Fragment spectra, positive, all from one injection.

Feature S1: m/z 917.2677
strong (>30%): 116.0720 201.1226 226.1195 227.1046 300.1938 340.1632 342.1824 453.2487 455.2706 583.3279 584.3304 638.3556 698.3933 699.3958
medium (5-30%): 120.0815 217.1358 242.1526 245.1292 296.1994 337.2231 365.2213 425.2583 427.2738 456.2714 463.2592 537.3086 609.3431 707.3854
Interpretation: Small ions: 120.0815 C8H10N+. tR 5.4 min.

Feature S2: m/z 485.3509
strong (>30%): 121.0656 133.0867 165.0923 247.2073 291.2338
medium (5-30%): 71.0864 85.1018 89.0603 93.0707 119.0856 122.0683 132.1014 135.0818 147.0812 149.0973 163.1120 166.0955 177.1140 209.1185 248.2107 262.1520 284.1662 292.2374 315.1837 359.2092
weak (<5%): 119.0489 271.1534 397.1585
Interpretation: Small ions: 121.0656 C8H9O+, 119.0856 C9H11+, 93.0707 C7H9+, 89.0603 C4H9O2+, 85.1018 C6H13+, 71.0864 C5H11+. tR 7.7 min.

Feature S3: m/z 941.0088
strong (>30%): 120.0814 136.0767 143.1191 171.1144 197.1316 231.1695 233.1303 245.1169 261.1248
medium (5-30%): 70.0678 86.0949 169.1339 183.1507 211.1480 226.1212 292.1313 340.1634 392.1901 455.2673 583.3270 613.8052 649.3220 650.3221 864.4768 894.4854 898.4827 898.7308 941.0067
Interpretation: Small ions: 143.1191 C7H15N2O+, 136.0767 C8H10NO+, 120.0814 C8H10N+. tR 5.3 min.

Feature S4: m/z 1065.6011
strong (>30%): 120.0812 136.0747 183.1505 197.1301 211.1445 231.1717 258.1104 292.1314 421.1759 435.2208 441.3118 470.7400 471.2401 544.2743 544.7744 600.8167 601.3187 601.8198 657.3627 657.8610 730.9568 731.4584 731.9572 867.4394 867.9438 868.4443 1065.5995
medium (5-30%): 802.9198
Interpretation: Small ions: 120.0812 C8H10N+. tR 5.2 min.

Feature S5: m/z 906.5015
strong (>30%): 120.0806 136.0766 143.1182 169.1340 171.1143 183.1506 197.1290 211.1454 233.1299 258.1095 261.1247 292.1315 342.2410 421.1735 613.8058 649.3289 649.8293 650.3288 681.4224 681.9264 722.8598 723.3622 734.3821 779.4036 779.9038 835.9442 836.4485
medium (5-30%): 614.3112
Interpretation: Ion formula probably C44H76NO18+. Another ion of the same compound would help confirm this. Some main peaks are unassigned, so the spectrum may be mixed. tR 5.2 min.

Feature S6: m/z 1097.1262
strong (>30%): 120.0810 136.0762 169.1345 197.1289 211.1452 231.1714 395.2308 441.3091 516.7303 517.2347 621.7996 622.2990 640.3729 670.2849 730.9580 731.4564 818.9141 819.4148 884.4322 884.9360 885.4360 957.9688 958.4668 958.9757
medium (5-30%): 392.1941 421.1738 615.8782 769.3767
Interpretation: Small ions: 169.1345 C9H17N2O+, 120.0810 C8H10N+. tR 5.2 min.

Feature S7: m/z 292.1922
strong (>30%): 120.0817 [C8H10N+ (loss of C9H16O3)]
medium (5-30%): 121.0838 166.0866 [C9H12NO2+ (loss of C8H14O)] 245.1076
weak (<5%): 149.0618 227.0976
Interpretation: [M+H]+ of C17H25NO3; best candidate, uncertain: Phe-C8:0, CCCCCCCC(=O)NC(Cc1ccccc1)C(=O)O. (p = 0.61). tR 6.1 min.
Chance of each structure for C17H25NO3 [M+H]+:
  Phe-C8:0, CCCCCCCC(=O)NC(Cc1ccccc1)C(=O)O 0.61
  other 0.39

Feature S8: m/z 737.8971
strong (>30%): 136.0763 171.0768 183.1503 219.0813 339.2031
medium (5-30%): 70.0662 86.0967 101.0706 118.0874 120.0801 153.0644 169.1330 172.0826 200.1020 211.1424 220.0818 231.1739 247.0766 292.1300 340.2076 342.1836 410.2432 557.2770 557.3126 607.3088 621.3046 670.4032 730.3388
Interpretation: Small ions: 136.0763 C8H10NO+, 118.0874 C5H12NO2+, 101.0706 C4H9N2O+, 86.0967 C5H12N+, 70.0662 C4H8N+. tR 5.6 min.

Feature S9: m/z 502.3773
strong (>30%): 89.0606 121.0654 [C8H9O+] 133.0865 165.0919 [C10H13O2+] 247.2072 [C17H27O+] 291.2336 359.2091 [C18H31O7+ (loss of C9H21N)]
medium (5-30%): 85.1025 122.0687 142.0603 147.0808 [C10H11O+] 149.0963 [C10H13O+] 177.1131 209.1180 [C12H17O3+] 248.2110 271.1552 [C14H23O5+] 284.1657 292.2376 306.1784 315.1812 [C16H27O6+ (loss of C11H25NO)] 360.2131 381.1915 421.2225 485.3496 [C27H49O7+ (loss of NH3)] 486.3541
weak (<5%): 134.0910 166.0940 335.2606
Interpretation: Tentatively CCCCCCCCCc1ccc(OCCOCCOCCOCCOCCOCCO)cc1 or a related isomer (C27H48O7, [M+NH4]+). Likely class: Benzene and substituted derivatives. (p = 0.51). tR 7.7 min.
Chance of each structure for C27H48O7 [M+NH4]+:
  CCCCCCCCCc1ccc(OCCOCCOCCOCCOCCOCCO)cc1 0.37
  CCCCCCC(C)(C)c1ccc(OCCOCCOCCOCCOCCOCCO)cc1 0.29
  CCC(C)CCC(CC)c1ccc(OCCOCCOCCOCCOCCOCCO)cc1 0.04
  other 0.30

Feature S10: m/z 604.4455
strong (>30%): 121.0672 133.0863 147.0808 [C10H11O+] 177.1140 261.2228 [C18H29O+] 305.2500 447.2634 587.4179 [C32H59O9+ (loss of NH3)]
medium (5-30%): 85.1031 89.0591 165.0890 209.1179 [C12H17O3+] 262.2257 306.2487 588.4382 604.4387 [precursor]
Interpretation: The ion is C32H62NO9+. (p = 0.93). tR 7.8 min.

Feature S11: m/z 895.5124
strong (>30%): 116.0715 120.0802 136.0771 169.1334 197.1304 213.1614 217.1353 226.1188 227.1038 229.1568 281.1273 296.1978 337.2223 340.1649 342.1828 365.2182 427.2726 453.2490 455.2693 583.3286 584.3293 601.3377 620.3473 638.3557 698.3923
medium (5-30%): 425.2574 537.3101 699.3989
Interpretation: Small ions: 116.0715 C5H10NO2+. tR 5.4 min.

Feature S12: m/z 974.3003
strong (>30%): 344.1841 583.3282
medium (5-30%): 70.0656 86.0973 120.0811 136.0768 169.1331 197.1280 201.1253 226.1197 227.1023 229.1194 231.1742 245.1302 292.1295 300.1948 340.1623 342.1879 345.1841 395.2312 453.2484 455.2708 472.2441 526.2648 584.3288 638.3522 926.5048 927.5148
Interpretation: Small ions: 120.0811 C8H10N+, 86.0973 C5H12N+, 70.0656 C4H8N+. tR 5.4 min.

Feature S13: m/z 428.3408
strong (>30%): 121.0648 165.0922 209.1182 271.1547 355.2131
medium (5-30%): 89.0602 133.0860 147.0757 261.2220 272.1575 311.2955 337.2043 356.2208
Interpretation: Small ions: 147.0757 C5H11N2O3+, 89.0602 C4H9O2+. tR 8.0 min.

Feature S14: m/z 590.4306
strong (>30%): 89.0598 133.0860 177.1133
medium (5-30%): 134.0900 147.0817 209.1192 221.1392 247.2055 [C17H27O+] 273.2255
weak (<5%): 71.0864 85.1031 87.0467 127.1496 131.0708 [C6H11O3+] 175.0954 178.1156 191.1052 193.1228 253.1458 255.1562 265.1607 289.2528 291.2341 297.1735 335.2581 379.2884 423.3055 573.4032
Interpretation: Ion formula probably C31H60NO9+. This scan alone may not settle the call. (p = 0.68). tR 7.1 min.
Chance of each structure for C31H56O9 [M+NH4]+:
  CCCCCCCCCc1ccc(OCCOCCOCCOCCOCCOCCOCCOCCO)cc1 0.35
  other 0.65

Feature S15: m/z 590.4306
strong (>30%): 133.0862 165.0920 [C10H13O2+] 177.1130 247.2070 [C17H27O+] 291.2337 [C19H31O2+] 573.4025 [C31H57O9+ (loss of NH3)]
medium (5-30%): 85.1017 [C6H13+] 89.0605 121.0651 [C8H9O+] 134.0901 147.0810 [C10H11O+] 149.0970 [C10H13O+] 209.1186 [C12H17O3+] 221.1395 248.2105 273.2242 292.2373 335.2611 447.2625 574.4056 590.4299 [precursor]
weak (<5%): 135.0822 163.1112 [C11H15O+] 178.1176 191.1073 [C12H15O2+] 253.1440 359.2095 448.2658
Interpretation: Tentatively CCCCCCCCCc1ccc(OCCOCCOCCOCCOCCOCCOCCOCCO)cc1 or a related isomer (C31H56O9, [M+NH4]+). Likely class: Benzene and substituted derivatives. (p = 0.52). tR 7.6 min.
Chance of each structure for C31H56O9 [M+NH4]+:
  CCCCCCC(C)(C)c1ccc(OCCOCCOCCOCCOCCOCCOCCOCCO)cc1 0.19
  CCCCCCCCCc1ccc(OCCOCCOCCOCCOCCOCCOCCOCCO)cc1 0.19
  other 0.62

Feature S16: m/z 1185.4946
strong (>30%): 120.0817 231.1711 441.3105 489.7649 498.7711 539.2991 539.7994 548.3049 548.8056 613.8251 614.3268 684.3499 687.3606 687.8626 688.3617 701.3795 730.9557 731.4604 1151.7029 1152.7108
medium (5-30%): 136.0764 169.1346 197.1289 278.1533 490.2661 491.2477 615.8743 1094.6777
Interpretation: Small ions: 169.1346 C9H17N2O+, 136.0764 C8H10NO+, 120.0817 C8H10N+. tR 5.2 min.

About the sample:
Source given for the study: food metagenome
Instrument: maXis
Sample: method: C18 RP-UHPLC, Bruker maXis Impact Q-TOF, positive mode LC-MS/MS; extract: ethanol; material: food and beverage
Project: Global Foodomics dataset 3500
